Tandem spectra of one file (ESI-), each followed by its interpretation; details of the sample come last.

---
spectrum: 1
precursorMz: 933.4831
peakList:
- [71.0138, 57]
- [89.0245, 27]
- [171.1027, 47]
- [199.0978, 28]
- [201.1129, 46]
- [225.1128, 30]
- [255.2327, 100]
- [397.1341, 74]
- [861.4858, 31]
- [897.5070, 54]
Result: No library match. No formula scored well. Precursor loses HCl to 897.5070. Small ions: 89.0245 C3H5O3-, 71.0138 C3H3O2-. Often a marker: 89.0245 (lactate); isomers are possible. Collision energy 27.5.

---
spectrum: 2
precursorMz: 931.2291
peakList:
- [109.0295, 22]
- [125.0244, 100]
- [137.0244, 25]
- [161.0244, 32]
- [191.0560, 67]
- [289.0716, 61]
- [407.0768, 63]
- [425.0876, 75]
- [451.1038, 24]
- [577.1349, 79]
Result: Ion C46H43O21-, likely [M+HCOO]- of C45H42O19; structure open. Confidence 0.73. Collision energy 27.5.
Annotated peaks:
109.0295: C6H5O2-
125.0244: C6H5O3-
137.0244: C7H5O3-
161.0244: C9H5O3-
191.0560: C7H11O6-
289.0716: C15H13O6-
425.0876: C22H17O9-
451.1038: C24H19O9-
577.1349: C30H25O12-

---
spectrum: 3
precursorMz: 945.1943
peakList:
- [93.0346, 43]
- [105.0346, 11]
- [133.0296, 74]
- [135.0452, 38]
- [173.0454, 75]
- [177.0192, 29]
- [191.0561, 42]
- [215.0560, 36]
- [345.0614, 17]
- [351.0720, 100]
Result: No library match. No formula scored well. Small ions: 93.0346 C6H5O-. Often a marker: 93.0346 (phenolate); isomers are possible. Collision energy 27.5.

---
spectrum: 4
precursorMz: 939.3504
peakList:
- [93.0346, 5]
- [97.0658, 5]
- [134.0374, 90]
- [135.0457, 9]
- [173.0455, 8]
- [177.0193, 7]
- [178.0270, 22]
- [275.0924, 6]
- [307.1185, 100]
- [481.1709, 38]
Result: Tentative composition C44H59O22-. Confidence 0.70. Collision energy 27.5.
Annotated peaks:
93.0346: C6H5O-
97.0658: C6H9O-
134.0374: C8H6O2-•
135.0457: C8H7O2-
173.0455: C7H9O5-
177.0193: C9H5O4-
178.0270: C9H6O4-•
275.0924: C15H15O5-
307.1185: C16H19O6-

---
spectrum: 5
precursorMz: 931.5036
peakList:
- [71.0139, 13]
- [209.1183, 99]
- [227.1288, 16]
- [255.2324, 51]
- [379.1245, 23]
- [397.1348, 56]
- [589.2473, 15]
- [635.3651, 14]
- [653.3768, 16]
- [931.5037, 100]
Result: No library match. No formula scored well. Small ions: 71.0139 C3H3O2-. Collision energy 27.5.

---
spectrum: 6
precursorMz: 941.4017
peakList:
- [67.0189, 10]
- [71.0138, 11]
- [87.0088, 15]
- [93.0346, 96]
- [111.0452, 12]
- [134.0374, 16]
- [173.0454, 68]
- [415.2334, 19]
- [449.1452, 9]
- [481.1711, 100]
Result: Tentative composition C45H65O21-. Confidence 0.76. Collision energy 27.5.
Annotated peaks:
67.0189: C4H3O-
71.0138: C3H3O2-
87.0088: C3H3O3-
93.0346: C6H5O-
111.0452: C6H7O2-
134.0374: C8H6O2-•
173.0454: C7H9O5-
415.2334: C21H35O8-
449.1452: C22H25O10-
481.1711: C23H29O11-

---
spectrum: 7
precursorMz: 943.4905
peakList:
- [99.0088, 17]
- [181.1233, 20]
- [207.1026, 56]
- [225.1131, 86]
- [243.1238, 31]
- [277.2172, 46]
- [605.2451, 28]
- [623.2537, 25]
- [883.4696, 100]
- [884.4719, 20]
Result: Tentative composition C47H75O19-. Confidence 0.81. Collision energy 27.5.
Annotated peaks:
99.0088: C4H3O3-
181.1233: C11H17O2-
207.1026: C12H15O3-
225.1131: C12H17O4-
243.1238: C12H19O5-
277.2172: C18H29O2-
605.2451: C27H41O15-
883.4696: C45H71O17- (loss of C2H4O2)

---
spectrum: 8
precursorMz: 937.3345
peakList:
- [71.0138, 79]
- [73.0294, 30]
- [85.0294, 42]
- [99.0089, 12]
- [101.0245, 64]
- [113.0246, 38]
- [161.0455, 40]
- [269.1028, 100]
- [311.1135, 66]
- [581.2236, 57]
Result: Tentative composition C44H57O22-. Confidence 0.59. Collision energy 27.5.
Annotated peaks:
71.0138: C3H3O2-
73.0294: C3H5O2-
85.0294: C4H5O2-
99.0089: C4H3O3-
101.0245: C4H5O3-
113.0246: C5H5O3-
161.0455: C6H9O5-
269.1028: C13H17O6-
311.1135: C15H19O7-
581.2236: C28H37O13-

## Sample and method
Organism listed for the study: Zanthoxylum armatum
MS platform: Q Exactive
Dataset: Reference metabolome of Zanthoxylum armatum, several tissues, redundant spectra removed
